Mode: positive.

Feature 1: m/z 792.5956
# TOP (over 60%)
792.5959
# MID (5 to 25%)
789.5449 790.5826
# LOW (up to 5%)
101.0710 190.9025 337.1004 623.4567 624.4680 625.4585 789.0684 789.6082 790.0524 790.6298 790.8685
Best ion formula, uncertain: C44H83NNaO9+. Another ion of the same compound would help confirm this. Eluted at 579 s.

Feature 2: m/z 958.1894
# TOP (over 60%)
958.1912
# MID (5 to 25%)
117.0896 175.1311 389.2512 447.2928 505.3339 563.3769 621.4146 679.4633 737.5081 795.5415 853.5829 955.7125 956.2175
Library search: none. No formula scored well. Eluted at 584 s.

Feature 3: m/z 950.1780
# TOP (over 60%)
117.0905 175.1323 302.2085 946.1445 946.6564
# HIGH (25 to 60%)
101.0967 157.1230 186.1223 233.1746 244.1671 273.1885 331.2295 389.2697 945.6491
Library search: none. No formula scored well. Small ions: 157.1230 C9H17O2+, 101.0967 C6H13O+. Eluted at 586 s.

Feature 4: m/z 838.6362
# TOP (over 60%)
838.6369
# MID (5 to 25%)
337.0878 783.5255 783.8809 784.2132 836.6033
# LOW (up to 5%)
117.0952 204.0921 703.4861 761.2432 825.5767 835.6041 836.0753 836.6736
Best ion formula, uncertain: C46H89NNaO10+. Another ion of the same compound would help confirm this. Eluted at 592 s.

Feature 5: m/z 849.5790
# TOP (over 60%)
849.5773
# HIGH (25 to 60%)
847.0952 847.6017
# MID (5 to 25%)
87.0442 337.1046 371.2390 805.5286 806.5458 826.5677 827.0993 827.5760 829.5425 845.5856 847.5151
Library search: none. No formula scored well. Small ions: 87.0442 C4H7O2+. Eluted at 586 s.

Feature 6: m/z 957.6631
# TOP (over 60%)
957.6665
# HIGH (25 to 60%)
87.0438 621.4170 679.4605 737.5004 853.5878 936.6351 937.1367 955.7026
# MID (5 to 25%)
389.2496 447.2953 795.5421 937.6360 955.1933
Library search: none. No formula scored well. Small ions: 87.0438 C4H7O2+. Eluted at 590 s.

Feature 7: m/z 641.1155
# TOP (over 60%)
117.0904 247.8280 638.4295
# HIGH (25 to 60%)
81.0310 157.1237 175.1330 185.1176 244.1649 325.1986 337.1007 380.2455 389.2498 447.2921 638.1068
Best ion formula, uncertain: C30H25O16+. This scan alone may not settle the call. Much of the strong signal is not assigned to this ion. Eluted at 583 s.

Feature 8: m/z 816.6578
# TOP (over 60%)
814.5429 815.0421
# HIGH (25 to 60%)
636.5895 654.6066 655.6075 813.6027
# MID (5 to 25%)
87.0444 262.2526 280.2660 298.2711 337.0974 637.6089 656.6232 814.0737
Best ion formula, uncertain: C46H90NO10+. Eluted at 592 s.

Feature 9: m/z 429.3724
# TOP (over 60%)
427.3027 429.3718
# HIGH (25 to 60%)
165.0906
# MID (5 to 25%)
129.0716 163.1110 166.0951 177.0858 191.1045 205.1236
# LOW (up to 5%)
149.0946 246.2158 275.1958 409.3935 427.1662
Ion formula C29H49O2+; adduct and structure open. Eluted at 579 s.

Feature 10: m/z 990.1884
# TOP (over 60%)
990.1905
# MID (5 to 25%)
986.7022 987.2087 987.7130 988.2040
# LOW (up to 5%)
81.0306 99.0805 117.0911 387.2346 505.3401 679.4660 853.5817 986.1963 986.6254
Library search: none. No formula scored well. Small ions: 117.0911 C6H13O2+, 99.0805 C6H11O+. Eluted at 595 s.

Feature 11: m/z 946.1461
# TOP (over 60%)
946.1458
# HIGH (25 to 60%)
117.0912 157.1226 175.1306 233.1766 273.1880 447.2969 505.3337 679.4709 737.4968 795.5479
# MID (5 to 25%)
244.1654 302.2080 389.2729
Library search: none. No formula scored well. Small ions: 157.1226 C9H17O2+, 117.0912 C6H13O2+. Eluted at 585 s.

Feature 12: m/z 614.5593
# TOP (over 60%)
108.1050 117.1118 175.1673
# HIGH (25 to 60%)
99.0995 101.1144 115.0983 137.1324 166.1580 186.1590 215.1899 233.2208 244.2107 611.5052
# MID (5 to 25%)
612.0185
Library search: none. No formula scored well. Small ions: 166.1580 C11H20N+, 137.1324 C10H17+. Eluted at 572 s.

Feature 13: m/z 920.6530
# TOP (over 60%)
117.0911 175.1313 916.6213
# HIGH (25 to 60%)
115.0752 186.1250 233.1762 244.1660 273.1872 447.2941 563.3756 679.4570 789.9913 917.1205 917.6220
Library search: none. No formula scored well. Small ions: 117.0911 C6H13O2+. Eluted at 569 s.

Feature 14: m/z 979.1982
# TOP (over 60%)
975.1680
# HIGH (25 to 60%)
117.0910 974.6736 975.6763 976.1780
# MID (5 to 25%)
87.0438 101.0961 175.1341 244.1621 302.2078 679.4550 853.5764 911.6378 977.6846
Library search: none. No formula scored well. Small ions: 117.0910 C6H13O2+, 101.0961 C6H13O+, 87.0438 C4H7O2+. Eluted at 597 s.

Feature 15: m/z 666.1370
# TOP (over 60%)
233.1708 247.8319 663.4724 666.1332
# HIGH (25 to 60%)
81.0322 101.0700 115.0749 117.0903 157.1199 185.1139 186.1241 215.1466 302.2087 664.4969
Likely inorganic or metal-containing ion. This scan alone may not settle the call. Confidence 0.70. Eluted at 594 s.

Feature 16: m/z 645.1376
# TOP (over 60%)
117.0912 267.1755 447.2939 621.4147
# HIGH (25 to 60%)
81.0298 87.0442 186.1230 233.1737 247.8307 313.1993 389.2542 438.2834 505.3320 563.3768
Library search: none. No formula scored well. Small ions: 117.0912 C6H13O2+, 87.0442 C4H7O2+. Eluted at 589 s.

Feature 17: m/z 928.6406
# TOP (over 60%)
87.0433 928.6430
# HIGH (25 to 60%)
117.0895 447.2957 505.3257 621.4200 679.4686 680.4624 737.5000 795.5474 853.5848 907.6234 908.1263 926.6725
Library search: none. No formula scored well. Small ions: 87.0433 C4H7O2+. Eluted at 578 s.

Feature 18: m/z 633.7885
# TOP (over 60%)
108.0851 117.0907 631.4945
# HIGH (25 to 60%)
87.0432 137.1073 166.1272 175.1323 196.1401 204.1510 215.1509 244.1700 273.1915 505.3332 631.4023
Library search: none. No formula scored well. Small ions: 137.1073 C8H13N2+, 87.0432 C4H7O2+. Eluted at 586 s.

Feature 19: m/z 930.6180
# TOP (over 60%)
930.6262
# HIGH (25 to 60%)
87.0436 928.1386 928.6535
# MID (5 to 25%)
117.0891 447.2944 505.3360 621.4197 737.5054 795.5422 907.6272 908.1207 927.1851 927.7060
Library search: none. No formula scored well. Small ions: 87.0436 C4H7O2+. Eluted at 577 s.

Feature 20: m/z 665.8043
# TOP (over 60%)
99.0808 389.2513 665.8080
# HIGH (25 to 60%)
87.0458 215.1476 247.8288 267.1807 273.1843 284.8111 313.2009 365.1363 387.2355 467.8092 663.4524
Likely inorganic or metal-containing ion. This scan alone may not settle the call. Confidence 0.78. Eluted at 593 s.

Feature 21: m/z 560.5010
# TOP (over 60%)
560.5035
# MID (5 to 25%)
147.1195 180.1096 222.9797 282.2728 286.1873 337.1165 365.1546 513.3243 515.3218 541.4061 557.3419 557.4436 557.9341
Best ion formula, uncertain: C36H66NO3+. This scan alone may not settle the call. Eluted at 594 s.

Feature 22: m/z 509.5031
# TOP (over 60%)
254.2490 [C16H32NO+] 282.2780 [C18H36NO+] 509.5042 [C32H65N2O2+ precursor]
# HIGH (25 to 60%)
142.9399 271.2757
# MID (5 to 25%)
226.2151 [C14H28NO+] 253.2636 [C16H33N2+] 255.2555 281.2959 [C18H37N2+] 299.3010 309.3253 [C20H41N2+] 310.3119 327.3372 [C20H43N2O+ (loss of C12H22O)] 506.3145
[M+H]+ of C32H64N2O2; a weak lead is N-[2-(tetradecanoylamino)ethyl]hexadecanamide, CCCCCCCCCCCCCCCC(=O)NCCNC(=O)CCCCCCCCCCCCC or something close to it. Confidence 0.60. Eluted at 581 s.
Structure candidates for C32H64N2O2 [M+H]+, most likely first: N-[2-(tetradecanoylamino)ethyl]hexadecanamide, CCCCCCCCCCCCCCCC(=O)NCCNC(=O)CCCCCCCCCCCCC: 60% | not listed: 40%

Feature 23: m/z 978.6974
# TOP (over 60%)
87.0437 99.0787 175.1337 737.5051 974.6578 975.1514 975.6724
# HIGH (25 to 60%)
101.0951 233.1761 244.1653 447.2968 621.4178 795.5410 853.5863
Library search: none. No formula scored well. Small ions: 87.0437 C4H7O2+. Eluted at 601 s.

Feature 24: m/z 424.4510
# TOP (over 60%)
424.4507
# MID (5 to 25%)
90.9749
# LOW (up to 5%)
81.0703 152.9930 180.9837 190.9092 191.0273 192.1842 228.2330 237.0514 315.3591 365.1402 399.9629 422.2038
Best ion formula, uncertain: C28H58NO+. This scan alone may not settle the call. Eluted at 596 s.

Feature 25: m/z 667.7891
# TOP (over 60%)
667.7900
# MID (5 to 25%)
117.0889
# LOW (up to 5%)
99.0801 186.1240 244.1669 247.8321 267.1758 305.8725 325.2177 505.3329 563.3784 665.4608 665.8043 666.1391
Likely inorganic or metal-containing ion. This scan alone may not settle the call. Confidence 0.78. Eluted at 598 s.

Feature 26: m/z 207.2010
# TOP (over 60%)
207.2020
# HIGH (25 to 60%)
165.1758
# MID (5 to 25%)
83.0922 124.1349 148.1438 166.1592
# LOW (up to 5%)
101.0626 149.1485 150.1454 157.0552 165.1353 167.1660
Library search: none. No formula scored well. Eluted at 575 s.

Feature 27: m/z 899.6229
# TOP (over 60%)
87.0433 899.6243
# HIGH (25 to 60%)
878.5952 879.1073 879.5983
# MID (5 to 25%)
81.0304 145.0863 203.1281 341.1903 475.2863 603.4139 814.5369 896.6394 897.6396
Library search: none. No formula scored well. Small ions: 145.0863 C7H13O3+, 87.0433 C4H7O2+. Eluted at 569 s.

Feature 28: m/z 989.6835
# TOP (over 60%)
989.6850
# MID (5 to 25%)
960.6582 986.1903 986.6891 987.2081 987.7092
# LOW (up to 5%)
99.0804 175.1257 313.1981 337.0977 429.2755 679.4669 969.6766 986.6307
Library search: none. No formula scored well. Losses from the precursor: HF to 969.6766. Small ions: 99.0804 C6H11O+. Eluted at 594 s.

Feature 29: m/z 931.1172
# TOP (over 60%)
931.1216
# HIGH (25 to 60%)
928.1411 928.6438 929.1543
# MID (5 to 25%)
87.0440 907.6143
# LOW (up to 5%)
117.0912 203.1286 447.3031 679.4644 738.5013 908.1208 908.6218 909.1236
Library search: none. No formula scored well. Small ions: 117.0912 C6H13O2+, 87.0440 C4H7O2+. Eluted at 579 s.

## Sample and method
Source: Homo sapiens
Acquired on: maXis
Preparation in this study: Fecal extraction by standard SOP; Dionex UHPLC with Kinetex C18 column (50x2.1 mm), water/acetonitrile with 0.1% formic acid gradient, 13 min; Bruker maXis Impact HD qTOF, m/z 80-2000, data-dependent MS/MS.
Sample metadata: material: feces
Project: Danone fermentation study
Tags: fecal, fermentation, fermented foods
